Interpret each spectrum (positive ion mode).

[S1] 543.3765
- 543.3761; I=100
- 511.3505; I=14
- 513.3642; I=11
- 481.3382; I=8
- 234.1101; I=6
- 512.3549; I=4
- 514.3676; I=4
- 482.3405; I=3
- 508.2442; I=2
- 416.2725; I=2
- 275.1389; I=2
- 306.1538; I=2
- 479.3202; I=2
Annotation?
C30H52N2NaO5+; most likely C30H52N2O5 as [M+Na]+. No structure assigned. Retention time: 463 s.

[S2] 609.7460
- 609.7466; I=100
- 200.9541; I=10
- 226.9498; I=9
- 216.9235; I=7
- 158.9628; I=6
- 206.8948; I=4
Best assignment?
Reads as inorganic or metal-containing ion. (p = 0.65). Retention time: 654 s.

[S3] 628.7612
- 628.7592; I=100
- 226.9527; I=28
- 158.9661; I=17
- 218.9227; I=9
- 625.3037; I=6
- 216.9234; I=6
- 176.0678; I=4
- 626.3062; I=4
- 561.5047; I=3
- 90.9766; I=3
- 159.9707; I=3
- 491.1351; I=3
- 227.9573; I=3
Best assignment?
Reads as inorganic or metal-containing ion. (p = 0.80). Retention time: 670 s.

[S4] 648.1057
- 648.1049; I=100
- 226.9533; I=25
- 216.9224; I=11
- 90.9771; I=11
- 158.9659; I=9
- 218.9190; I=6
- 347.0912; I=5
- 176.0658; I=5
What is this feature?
Reads as inorganic or metal-containing ion. (p = 0.80). Retention time: 685 s.

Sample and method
Species: Kyphosus
Acquired on: maXis
This injection: method: polar C18, ESI positive, DDA, maXis HD; extract: 50% MeOH/H2O; material: gut digesta; gut section: stomach
Project: Fishgut Samples from Kona June 2019
